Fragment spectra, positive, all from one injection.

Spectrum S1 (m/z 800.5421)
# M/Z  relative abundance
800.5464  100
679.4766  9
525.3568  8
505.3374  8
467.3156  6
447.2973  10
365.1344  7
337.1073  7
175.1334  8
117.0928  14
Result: No confident formula. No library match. Eluted at 9.9 min.

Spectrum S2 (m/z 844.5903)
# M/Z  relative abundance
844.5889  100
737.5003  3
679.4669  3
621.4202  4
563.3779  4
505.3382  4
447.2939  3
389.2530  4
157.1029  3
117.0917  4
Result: No confident formula. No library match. Eluted at 10.0 min.

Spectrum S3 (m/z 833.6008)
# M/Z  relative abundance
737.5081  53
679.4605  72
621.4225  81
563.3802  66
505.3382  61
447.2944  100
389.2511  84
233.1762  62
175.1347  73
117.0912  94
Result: No confident formula. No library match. Eluted at 10.0 min.

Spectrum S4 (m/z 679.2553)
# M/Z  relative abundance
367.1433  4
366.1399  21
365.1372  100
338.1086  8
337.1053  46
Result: Ranked ion formulas (unconfirmed): C40H39O10+ (score 0.14, explains 96%). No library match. Eluted at 10.2 min.

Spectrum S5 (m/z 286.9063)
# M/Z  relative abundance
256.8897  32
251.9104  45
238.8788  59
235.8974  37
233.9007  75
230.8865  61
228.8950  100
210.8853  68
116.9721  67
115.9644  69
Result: Reads as inorganic or metal-containing ion. Estimated probability 0.80. Eluted at 10.3 min.

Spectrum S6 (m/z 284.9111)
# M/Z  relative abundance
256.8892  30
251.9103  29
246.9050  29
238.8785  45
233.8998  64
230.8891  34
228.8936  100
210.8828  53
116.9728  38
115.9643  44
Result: Reads as inorganic or metal-containing ion. Estimated probability 0.80. Eluted at 10.4 min.

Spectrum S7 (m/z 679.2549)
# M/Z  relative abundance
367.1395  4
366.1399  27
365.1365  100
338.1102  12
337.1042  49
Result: Ranked ion formulas (unconfirmed): C33H43O15+ (score 0.36, explains 91%); C31H44NaO15+ (score 0.11, explains 91%). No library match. Eluted at 10.7 min.

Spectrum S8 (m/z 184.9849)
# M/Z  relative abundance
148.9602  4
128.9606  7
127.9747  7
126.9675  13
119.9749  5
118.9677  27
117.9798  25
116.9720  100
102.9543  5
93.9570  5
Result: Reads as inorganic or metal-containing ion. Estimated probability 0.80. Eluted at 10.8 min.

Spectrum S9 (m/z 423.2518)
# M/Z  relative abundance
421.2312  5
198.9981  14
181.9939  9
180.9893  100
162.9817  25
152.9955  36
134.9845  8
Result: [M+H]+ of C20H39O7P; best candidate, uncertain: dibutyl 2-dibutoxyphosphorylbutanedioate, CCCCOC(=O)CC(C(=O)OCCCC)P(=O)(OCCCC)OCCCC. This scan alone may not settle the call. Estimated probability 0.57. Eluted at 10.8 min.
Peak assignments: 134.9845 = C3H4O4P+; 152.9955 = C3H6O5P+; 180.9893 = C4H6O6P+; 198.9981 = C4H8O7P+
Ranked candidates for C20H39O7P [M+H]+: 57% dibutyl 2-dibutoxyphosphorylbutanedioate, CCCCOC(=O)CC(C(=O)OCCCC)P(=O)(OCCCC)OCCCC; 43% none of these

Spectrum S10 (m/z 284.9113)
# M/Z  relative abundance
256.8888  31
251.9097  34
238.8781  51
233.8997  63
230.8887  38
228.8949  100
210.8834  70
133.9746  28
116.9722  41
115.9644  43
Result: Reads as inorganic or metal-containing ion. Estimated probability 0.80. Eluted at 10.9 min.

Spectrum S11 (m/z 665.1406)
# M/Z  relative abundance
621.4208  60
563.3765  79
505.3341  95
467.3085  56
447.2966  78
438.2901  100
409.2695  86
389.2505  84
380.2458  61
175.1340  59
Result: No confident formula. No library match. Eluted at 11.1 min.

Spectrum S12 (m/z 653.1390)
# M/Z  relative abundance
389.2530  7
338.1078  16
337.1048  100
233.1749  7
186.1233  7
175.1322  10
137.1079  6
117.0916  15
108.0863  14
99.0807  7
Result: Small ions: 137.1079 C8H13N2+. No confident formula. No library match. Eluted at 11.2 min.

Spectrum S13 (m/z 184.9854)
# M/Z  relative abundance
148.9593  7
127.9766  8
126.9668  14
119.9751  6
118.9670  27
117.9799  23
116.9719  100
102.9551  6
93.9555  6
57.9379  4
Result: Reads as inorganic or metal-containing ion. Estimated probability 0.80. Eluted at 11.2 min.

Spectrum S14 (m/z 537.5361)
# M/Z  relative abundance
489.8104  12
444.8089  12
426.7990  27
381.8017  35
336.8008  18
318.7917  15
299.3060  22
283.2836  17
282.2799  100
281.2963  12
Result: [M+H]+ of C34H68N2O2; a weak lead is N-[2-(hexadecanoylamino)ethyl]hexadecanamide, CCCCCCCCCCCCCCCC(=O)NCCNC(=O)CCCCCCCCCCCCCCC or something close to it. Some main peaks are unassigned, so the spectrum may be mixed. Eluted at 11.4 min.

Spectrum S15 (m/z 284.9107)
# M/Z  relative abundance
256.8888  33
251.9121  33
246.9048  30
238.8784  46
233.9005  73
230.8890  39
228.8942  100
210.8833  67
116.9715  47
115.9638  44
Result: Reads as inorganic or metal-containing ion. Estimated probability 0.80. Eluted at 11.5 min.

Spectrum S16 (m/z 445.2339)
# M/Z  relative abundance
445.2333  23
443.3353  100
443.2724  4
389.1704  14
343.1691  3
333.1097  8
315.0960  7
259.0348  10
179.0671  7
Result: Ion formula probably C20H39NaO7P+. Some main peaks are unassigned, so the spectrum may be mixed. Eluted at 11.6 min.

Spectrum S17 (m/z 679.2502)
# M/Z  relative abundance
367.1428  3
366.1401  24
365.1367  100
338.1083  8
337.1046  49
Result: Ranked ion formulas (unconfirmed): C40H39O10+ (score 0.18, explains 96%). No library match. Eluted at 11.8 min.

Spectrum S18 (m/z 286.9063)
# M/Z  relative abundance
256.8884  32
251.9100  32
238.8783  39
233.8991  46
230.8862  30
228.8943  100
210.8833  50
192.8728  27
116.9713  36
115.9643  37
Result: Reads as inorganic or metal-containing ion. Estimated probability 0.80. Eluted at 11.9 min.

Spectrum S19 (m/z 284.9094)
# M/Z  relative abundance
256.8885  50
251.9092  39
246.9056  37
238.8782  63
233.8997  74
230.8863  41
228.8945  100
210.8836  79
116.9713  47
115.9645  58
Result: Reads as inorganic or metal-containing ion. Estimated probability 0.80. Eluted at 12.0 min.

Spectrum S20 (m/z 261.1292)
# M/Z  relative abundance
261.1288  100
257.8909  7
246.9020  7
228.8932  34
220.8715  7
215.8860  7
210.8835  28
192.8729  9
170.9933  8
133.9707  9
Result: Reads as inorganic or metal-containing ion. Estimated probability 0.80. Eluted at 12.0 min.

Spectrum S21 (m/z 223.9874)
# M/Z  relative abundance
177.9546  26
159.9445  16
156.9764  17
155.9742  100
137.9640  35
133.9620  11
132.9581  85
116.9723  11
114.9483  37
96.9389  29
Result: Reads as inorganic or metal-containing ion. Estimated probability 0.80. Eluted at 12.1 min.

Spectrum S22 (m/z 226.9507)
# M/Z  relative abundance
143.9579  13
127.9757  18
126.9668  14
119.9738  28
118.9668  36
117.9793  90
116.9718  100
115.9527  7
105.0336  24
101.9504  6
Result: Reads as inorganic or metal-containing ion. Estimated probability 0.80. Eluted at 12.2 min.

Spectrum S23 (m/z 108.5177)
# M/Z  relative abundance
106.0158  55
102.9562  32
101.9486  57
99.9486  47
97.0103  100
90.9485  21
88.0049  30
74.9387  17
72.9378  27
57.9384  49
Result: Reads as inorganic or metal-containing ion. This scan alone may not settle the call. Estimated probability 0.78. Eluted at 12.2 min.

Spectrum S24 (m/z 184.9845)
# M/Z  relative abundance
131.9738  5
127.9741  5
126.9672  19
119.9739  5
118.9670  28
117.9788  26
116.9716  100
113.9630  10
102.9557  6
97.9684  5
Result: Reads as inorganic or metal-containing ion. Estimated probability 0.80. Eluted at 12.2 min.

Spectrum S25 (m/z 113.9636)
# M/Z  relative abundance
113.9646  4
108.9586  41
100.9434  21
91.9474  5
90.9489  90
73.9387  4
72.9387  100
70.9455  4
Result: Reads as inorganic or metal-containing ion. Estimated probability 0.80. Eluted at 12.4 min.

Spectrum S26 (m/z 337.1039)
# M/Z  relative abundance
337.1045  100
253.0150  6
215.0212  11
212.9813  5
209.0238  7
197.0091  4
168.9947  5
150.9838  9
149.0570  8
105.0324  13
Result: Ion formula probably C18H18NaO5+. This scan alone may not settle the call. Eluted at 12.4 min.

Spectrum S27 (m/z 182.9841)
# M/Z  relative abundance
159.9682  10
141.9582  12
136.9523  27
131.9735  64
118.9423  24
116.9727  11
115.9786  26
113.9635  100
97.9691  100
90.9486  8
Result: Reads as inorganic or metal-containing ion. Estimated probability 0.80. Eluted at 12.4 min.

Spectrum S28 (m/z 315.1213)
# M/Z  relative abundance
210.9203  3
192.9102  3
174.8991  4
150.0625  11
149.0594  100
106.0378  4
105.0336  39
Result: [M+H]+ of C18H18O5; probably Diethylene glycol dibenzoate, O=C(OCCOCCOC(=O)c1ccccc1)c1ccccc1 or a near isomer. Estimated probability 0.88. Eluted at 12.4 min.
Peak assignments: 105.0336 = C7H5O+; 149.0594 = C9H9O2+ (loss of C9H10O3)
Ranked candidates for C18H18O5 [M+H]+: 42% Diethylene glycol dibenzoate, O=C(OCCOCCOC(=O)c1ccccc1)c1ccccc1; 58% none of these

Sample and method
Organism: Homo sapiens
MS platform: maXis
Preparation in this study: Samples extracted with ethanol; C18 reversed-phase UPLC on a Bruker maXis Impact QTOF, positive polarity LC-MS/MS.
Clinical group: healthy late preterm infant
Method: C18 RP-UPLC maXis Impact positive mode
Material: oral cavity swab
Keywords: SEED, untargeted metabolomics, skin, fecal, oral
